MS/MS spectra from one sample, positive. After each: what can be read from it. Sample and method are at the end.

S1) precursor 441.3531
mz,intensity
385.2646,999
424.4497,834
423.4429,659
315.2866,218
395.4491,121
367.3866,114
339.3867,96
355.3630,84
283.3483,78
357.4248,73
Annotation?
Best ion formula, uncertain: C24H50NaO5+. This ion alone may not settle the call. Elutes at 2102 s.

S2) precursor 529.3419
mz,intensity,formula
417.2173,999,C24H34O4P+
473.2801,482,C28H42O4P+ (loss of C4H8)
361.1551,145,C20H26O4P+
529.3408,71,C32H50O4P+ precursor
What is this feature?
Best ion formula, uncertain: C32H50O4P+. Elutes at 2207 s.

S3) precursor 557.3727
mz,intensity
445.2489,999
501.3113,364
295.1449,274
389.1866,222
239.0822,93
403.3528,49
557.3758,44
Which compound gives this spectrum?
Candidate ion formulas, none certain: C26H58N2O6PS+, score 0.22. Neutral losses: C4H8 to 501.3113. Elutes at 2208 s.

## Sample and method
Source: Homo sapiens
Mass spectrometer: LTQ Orbitrap Velos
Study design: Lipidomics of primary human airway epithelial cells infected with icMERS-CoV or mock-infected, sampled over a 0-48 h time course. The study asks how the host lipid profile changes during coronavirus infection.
Treatment: icMERS-CoV infection
Time: 24 h
Material: primary human airway epithelial cells
Method: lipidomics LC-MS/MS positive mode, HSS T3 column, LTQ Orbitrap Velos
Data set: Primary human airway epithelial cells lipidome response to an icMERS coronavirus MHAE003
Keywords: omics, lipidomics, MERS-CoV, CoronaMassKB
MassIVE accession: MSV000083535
